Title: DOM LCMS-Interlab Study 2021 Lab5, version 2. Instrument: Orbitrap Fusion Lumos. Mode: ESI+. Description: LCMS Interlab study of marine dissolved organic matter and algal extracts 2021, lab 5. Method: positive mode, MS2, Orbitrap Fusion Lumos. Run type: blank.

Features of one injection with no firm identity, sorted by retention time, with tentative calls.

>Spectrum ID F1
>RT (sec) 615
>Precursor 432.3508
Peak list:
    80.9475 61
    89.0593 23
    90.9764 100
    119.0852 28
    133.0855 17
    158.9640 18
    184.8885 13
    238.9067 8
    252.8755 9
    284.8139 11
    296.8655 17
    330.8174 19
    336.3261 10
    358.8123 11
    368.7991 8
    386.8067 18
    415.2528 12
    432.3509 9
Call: Fragments with one fitting formula: 133.0855 C6H13O3+, 119.0852 C9H11+, 89.0593 C4H9O2+. No confident formula. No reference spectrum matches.

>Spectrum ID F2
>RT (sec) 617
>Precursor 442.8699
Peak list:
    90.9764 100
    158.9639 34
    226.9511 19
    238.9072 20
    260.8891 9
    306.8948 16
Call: Reads as inorganic or metal-containing ion.

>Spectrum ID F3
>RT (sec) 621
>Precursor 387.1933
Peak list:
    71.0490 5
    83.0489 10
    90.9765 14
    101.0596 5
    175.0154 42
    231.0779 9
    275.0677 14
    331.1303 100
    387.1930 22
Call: Precursor loses C4H8 to 331.1303. Ranked ion formulas (unconfirmed): C19H32O6P+ 0.56; C24H28NaO3+ 0.08. Assuming C19H32O6P+: assigned ions: 331.1303 C15H24O6P+, 275.0677 C11H16O6P+, 231.0779 C10H16O4P+, 175.0154 C6H8O4P+, 101.0596 C5H9O2+, 83.0489 C5H7O+, 71.0490 C4H7O+. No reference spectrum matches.

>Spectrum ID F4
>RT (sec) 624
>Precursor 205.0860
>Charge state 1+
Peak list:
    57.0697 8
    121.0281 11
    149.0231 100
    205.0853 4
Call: Tentatively Monobutyl phthalate, CCCCOC(=O)c1ccccc1C(=O)O (C12H14O4, [M+H-H2O]+). Likely class: Benzene and substituted derivatives.
Chance of each structure for C12H14O4 [M+H-H2O]+: Monobutyl phthalate, CCCCOC(=O)c1ccccc1C(=O)O, p=0.69; something else, p=0.31
Assigned peaks: m/z 57.0697 C4H9+; m/z 121.0281 C7H5O2+ (C5H8O lost); m/z 149.0231 C8H5O3+ (C4H8 lost); m/z 205.0853 precursor

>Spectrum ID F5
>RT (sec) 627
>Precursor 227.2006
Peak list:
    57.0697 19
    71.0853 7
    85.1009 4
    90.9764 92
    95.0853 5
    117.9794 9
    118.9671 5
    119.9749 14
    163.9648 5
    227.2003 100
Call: Best ion formula, uncertain: C14H27O2+. This ion alone may not settle the call.

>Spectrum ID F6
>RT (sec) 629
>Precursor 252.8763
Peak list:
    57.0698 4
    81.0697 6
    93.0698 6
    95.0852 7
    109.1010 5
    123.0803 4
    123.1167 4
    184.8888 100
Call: No confident formula. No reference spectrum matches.

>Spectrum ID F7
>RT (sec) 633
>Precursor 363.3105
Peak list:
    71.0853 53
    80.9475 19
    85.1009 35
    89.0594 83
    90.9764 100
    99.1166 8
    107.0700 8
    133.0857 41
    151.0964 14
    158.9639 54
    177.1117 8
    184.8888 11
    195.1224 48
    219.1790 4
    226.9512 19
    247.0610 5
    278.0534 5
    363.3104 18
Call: Tentatively 3,6,9,12-Tetraoxatetracosan-1-ol, CCCCCCCCCCCCOCCOCCOCCOCCO or a related isomer (C20H42O5, [M+H]+). Likely class: Organooxygen compounds.
Chance of each structure for C20H42O5 [M+H]+: 3,6,9,12-Tetraoxatetracosan-1-ol, CCCCCCCCCCCCOCCOCCOCCOCCO, p=0.58; 2-[2-[2-[2-(3-methylundecoxy)ethoxy]ethoxy]ethoxy]ethanol, CCCCCCCCC(C)CCOCCOCCOCCOCCO, p=0.04; 2-[2-[2-[2-(5-methylundecoxy)ethoxy]ethoxy]ethoxy]ethanol, CCCCCCC(C)CCCCOCCOCCOCCOCCO, p=0.03; something else, p=0.35
Assigned peaks: m/z 71.0853 C5H11+; m/z 85.1009 C6H13+; m/z 99.1166 C7H15+; m/z 107.0700 C4H11O3+; m/z 151.0964 C6H15O4+; m/z 195.1224 C8H19O5+; m/z 363.3104 precursor

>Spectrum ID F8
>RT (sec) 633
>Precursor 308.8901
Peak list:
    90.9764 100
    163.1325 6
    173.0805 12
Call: No confident formula. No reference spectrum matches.

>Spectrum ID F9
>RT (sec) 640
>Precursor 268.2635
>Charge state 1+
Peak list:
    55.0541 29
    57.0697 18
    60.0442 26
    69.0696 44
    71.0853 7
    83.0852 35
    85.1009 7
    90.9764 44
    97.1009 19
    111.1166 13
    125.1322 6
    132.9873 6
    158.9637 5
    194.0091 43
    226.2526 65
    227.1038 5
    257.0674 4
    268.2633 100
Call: Best ion formula, uncertain: C17H34NO+.
Chance of each structure for C17H33NO [M+H]+: N-[(E)-pentadec-2-enyl]acetamide, CCCCCCCCCCCCC=CCNC(C)=O, p=0.20; something else, p=0.80
Assigned peaks: m/z 55.0541 C4H7+; m/z 57.0697 C4H9+; m/z 60.0442 C2H6NO+; m/z 69.0696 C5H9+; m/z 71.0853 C5H11+; m/z 83.0852 C6H11+; m/z 85.1009 C6H13+; m/z 97.1009 C7H13+; m/z 111.1166 C8H15+; m/z 125.1322 C9H17+; m/z 226.2526 C15H32N+ (C2H2O lost); m/z 268.2633 precursor

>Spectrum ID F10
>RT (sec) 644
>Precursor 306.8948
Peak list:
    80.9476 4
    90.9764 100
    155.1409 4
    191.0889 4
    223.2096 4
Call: Reads as inorganic or metal-containing ion.

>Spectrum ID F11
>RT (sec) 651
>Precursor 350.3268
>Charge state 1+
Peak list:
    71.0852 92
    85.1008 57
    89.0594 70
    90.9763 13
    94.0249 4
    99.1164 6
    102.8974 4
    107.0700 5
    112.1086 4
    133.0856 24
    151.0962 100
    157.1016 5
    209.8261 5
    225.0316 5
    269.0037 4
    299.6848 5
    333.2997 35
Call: Tentatively 2-[2-(2-tridecoxyethoxy)ethoxy]ethanol, CCCCCCCCCCCCCOCCOCCOCCO or a related isomer (C19H40O4, [M+NH4]+). Likely class: Organooxygen compounds.
Chance of each structure for C19H40O4 [M+NH4]+: 2-[2-(2-tridecoxyethoxy)ethoxy]ethanol, CCCCCCCCCCCCCOCCOCCOCCO, p=0.56; 2-[2-[2-(11-methyldodecoxy)ethoxy]ethoxy]ethanol, CC(C)CCCCCCCCCCOCCOCCOCCO, p=0.07; something else, p=0.37
Assigned peaks: m/z 71.0852 C5H11+; m/z 85.1008 C6H13+; m/z 99.1164 C7H15+; m/z 107.0700 C4H11O3+; m/z 151.0962 C6H15O4+; m/z 333.2997 C19H41O4+ (NH3 lost)

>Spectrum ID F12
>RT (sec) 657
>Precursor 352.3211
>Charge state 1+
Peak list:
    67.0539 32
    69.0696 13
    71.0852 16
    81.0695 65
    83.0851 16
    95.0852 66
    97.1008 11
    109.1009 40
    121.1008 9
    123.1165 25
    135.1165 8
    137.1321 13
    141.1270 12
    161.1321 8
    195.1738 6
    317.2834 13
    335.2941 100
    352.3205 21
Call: A weak lead: FA 22:3, C22H38O2, [M+NH4]+.
Assigned peaks: m/z 67.0539 C5H7+; m/z 69.0696 C5H9+; m/z 71.0852 C5H11+; m/z 81.0695 C6H9+; m/z 83.0851 C6H11+; m/z 95.0852 C7H11+; m/z 97.1008 C7H13+; m/z 109.1009 C8H13+; m/z 121.1008 C9H13+; m/z 123.1165 C9H15+; m/z 135.1165 C10H15+; m/z 137.1321 C10H17+; m/z 141.1270 C9H17O+; m/z 161.1321 C12H17+; m/z 195.1738 C13H23O+; m/z 317.2834 C22H37O+ (H2O + NH3 lost); m/z 335.2941 C22H39O2+ (NH3 lost); m/z 352.3205 precursor

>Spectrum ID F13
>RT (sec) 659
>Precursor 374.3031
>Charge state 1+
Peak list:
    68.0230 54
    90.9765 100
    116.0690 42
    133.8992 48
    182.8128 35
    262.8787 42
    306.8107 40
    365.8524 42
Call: Composition C22H41NNaO2+; not identified further. This ion alone may not settle the call. Much of the strong signal is not assigned to this ion.

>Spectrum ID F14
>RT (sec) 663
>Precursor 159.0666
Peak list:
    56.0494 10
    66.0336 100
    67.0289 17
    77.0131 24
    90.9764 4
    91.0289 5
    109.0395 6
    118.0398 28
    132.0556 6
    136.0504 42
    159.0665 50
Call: Likely formula C8H6N4 ([M+H]+, ion C8H7N4+).
Assigned peaks: m/z 66.0336 C4H4N+ (C4H3N3 lost); m/z 67.0289 C3H3N2+ (C5H4N2 lost); m/z 77.0131 C4HN2+ (C4H6N2 lost); m/z 91.0289 C5H3N2+ (C3H4N2 lost); m/z 118.0398 C6H4N3+ (C2H3N lost); m/z 132.0556 C7H6N3+ (HCN lost); m/z 159.0665 precursor

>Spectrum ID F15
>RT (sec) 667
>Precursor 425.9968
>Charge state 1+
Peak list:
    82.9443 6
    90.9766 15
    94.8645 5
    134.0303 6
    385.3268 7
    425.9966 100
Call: Reads as inorganic or metal-containing ion.

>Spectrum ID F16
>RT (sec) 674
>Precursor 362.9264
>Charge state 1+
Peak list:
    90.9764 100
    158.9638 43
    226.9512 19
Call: Reads as inorganic or metal-containing ion.

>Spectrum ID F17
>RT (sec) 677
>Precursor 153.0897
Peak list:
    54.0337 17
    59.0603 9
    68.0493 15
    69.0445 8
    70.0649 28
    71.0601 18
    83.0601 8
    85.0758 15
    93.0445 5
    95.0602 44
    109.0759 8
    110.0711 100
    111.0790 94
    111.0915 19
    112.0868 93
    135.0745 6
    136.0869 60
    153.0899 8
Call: Precursor loses C2H2O to 111.0790. Fragments with one fitting formula: 136.0869 C7H10N3+, 112.0868 C5H10N3+, 111.0915 C6H11N2+, 110.0711 C5H8N3+, 109.0759 C6H9N2+, 95.0602 C5H7N2+, 93.0445 C5H5N2+, 85.0758 C4H9N2+, 83.0601 C4H7N2+, 59.0603 C2H7N2+. No confident formula. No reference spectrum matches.

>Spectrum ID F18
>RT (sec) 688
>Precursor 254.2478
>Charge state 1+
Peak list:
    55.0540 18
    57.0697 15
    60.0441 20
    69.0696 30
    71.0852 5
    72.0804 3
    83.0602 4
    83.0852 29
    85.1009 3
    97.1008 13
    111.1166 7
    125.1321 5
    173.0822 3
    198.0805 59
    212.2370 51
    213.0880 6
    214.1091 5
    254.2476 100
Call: Composition C16H32NO+; not identified further.
Chance of each structure: N-(3-hydroxytetradecan-2-yl)acetamide, CCCCCCCCCCCC(O)C(C)NC(C)=O as [M+H-H2O]+, p=0.30; N-[(Z)-tetradec-9-enyl]acetamide, CCCCC=CCCCCCCCCNC(C)=O as [M+H]+, p=0.09; something else, p=0.61
Assigned peaks: m/z 55.0540 C4H7+; m/z 57.0697 C4H9+; m/z 60.0441 C2H6NO+; m/z 69.0696 C5H9+; m/z 71.0852 C5H11+; m/z 72.0804 C4H10N+; m/z 83.0852 C6H11+; m/z 85.1009 C6H13+; m/z 97.1008 C7H13+; m/z 111.1166 C8H15+; m/z 125.1321 C9H17+; m/z 212.2370 C14H30N+ (C2H2O lost); m/z 254.2476 precursor

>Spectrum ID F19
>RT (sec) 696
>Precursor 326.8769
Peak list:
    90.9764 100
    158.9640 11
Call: Reads as inorganic or metal-containing ion.

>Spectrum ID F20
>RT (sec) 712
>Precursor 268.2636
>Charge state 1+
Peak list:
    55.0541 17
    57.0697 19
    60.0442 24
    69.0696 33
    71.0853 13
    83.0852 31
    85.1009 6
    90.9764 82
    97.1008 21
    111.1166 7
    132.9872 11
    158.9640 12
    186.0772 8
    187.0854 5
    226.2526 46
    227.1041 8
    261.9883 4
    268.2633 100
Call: Best ion formula, uncertain: C17H34NO+.
Chance of each structure for C17H33NO [M+H]+: N-[(E)-pentadec-2-enyl]acetamide, CCCCCCCCCCCCC=CCNC(C)=O, p=0.21; something else, p=0.79
Assigned peaks: m/z 55.0541 C4H7+; m/z 57.0697 C4H9+; m/z 60.0442 C2H6NO+; m/z 69.0696 C5H9+; m/z 71.0853 C5H11+; m/z 83.0852 C6H11+; m/z 85.1009 C6H13+; m/z 97.1008 C7H13+; m/z 111.1166 C8H15+; m/z 226.2526 C15H32N+ (C2H2O lost); m/z 268.2633 precursor

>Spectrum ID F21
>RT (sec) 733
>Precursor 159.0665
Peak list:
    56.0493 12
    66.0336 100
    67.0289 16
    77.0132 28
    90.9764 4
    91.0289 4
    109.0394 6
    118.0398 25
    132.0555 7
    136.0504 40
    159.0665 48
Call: Likely formula C8H6N4 ([M+H]+, ion C8H7N4+).
Assigned peaks: m/z 66.0336 C4H4N+ (C4H3N3 lost); m/z 67.0289 C3H3N2+ (C5H4N2 lost); m/z 77.0132 C4HN2+ (C4H6N2 lost); m/z 91.0289 C5H3N2+ (C3H4N2 lost); m/z 118.0398 C6H4N3+ (C2H3N lost); m/z 132.0555 C7H6N3+ (HCN lost); m/z 159.0665 precursor

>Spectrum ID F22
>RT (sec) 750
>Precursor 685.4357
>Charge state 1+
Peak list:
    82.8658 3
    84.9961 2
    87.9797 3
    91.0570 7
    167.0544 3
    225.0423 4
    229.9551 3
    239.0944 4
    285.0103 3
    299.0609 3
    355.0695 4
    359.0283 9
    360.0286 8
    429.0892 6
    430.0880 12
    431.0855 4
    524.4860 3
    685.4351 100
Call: Composition C42H63NaO4P+; not identified further. This ion alone may not settle the call.

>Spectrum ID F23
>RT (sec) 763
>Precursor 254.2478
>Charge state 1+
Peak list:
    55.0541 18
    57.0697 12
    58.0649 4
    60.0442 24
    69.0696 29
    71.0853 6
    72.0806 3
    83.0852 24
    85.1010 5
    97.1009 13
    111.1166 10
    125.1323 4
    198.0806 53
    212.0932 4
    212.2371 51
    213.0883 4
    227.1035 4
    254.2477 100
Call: Composition C16H32NO+; not identified further.
Chance of each structure: N-(3-hydroxytetradecan-2-yl)acetamide, CCCCCCCCCCCC(O)C(C)NC(C)=O as [M+H-H2O]+, p=0.30; N-[(Z)-tetradec-9-enyl]acetamide, CCCCC=CCCCCCCCCNC(C)=O as [M+H]+, p=0.09; something else, p=0.61
Assigned peaks: m/z 55.0541 C4H7+; m/z 57.0697 C4H9+; m/z 58.0649 C3H8N+; m/z 60.0442 C2H6NO+; m/z 69.0696 C5H9+; m/z 71.0853 C5H11+; m/z 72.0806 C4H10N+; m/z 83.0852 C6H11+; m/z 85.1010 C6H13+; m/z 97.1009 C7H13+; m/z 111.1166 C8H15+; m/z 125.1323 C9H17+; m/z 212.2371 C14H30N+ (C2H2O lost); m/z 254.2477 precursor

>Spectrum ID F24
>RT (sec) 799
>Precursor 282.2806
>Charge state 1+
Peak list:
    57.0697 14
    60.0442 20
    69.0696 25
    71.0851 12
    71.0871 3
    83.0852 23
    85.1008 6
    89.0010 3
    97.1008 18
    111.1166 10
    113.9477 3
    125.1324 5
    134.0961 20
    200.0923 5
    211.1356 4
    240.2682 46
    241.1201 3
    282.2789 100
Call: Fragments with one fitting formula: 125.1324 C9H17+, 111.1166 C8H15+, 97.1008 C7H13+, 85.1008 C6H13+, 83.0852 C6H11+, 71.0851 C5H11+, 69.0696 C5H9+, 60.0442 C2H6NO+, 57.0697 C4H9+. No confident formula. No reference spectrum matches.

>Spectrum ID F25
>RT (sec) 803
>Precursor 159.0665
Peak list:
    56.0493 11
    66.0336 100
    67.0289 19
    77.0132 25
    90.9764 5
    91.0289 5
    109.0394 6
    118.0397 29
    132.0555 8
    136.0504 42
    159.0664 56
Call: Likely formula C8H6N4 ([M+H]+, ion C8H7N4+).
Assigned peaks: m/z 66.0336 C4H4N+ (C4H3N3 lost); m/z 67.0289 C3H3N2+ (C5H4N2 lost); m/z 77.0132 C4HN2+ (C4H6N2 lost); m/z 91.0289 C5H3N2+ (C3H4N2 lost); m/z 118.0397 C6H4N3+ (C2H3N lost); m/z 132.0555 C7H6N3+ (HCN lost); m/z 159.0664 precursor
